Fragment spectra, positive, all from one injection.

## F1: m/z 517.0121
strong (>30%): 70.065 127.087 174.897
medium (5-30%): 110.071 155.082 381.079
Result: By mass alone: 155.082 C7H11N2O2+, 127.087 C6H11N2O+, 110.071 C5H8N3+, 70.065 C4H8N+. Commonly read as 70.065 (proline immonium), though other structures fit. Observed at 19 s.

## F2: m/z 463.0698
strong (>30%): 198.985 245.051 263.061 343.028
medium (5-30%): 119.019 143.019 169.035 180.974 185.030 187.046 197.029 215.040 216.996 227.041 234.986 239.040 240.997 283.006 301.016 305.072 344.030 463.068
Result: Precursor loses C6H10O5 to 301.016, C6H12O6 to 283.006. Observed at 19 s.

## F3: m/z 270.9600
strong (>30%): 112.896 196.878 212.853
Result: Reads as inorganic or metal-containing ion. Confidence 0.65. Observed at 15 s.

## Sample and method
Sample origin: Homo sapiens
Acquired on: Q Exactive
Study design: Untargeted LC-MS/MS of saliva from adults with a range of depressive symptoms, lean to obese, to link the oral microbiome and metabolome with obesity, depressive symptoms and inflammation. Saliva was collected at five times across one day. Water blanks and standard mixes were run alongside.
Preparation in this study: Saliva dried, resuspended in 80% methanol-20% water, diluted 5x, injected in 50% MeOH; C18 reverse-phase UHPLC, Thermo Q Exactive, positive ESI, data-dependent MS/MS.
Run details: time: 10:00 h; material: saliva; extract: 80% methanol
Study: SEED - Saliva Dataset
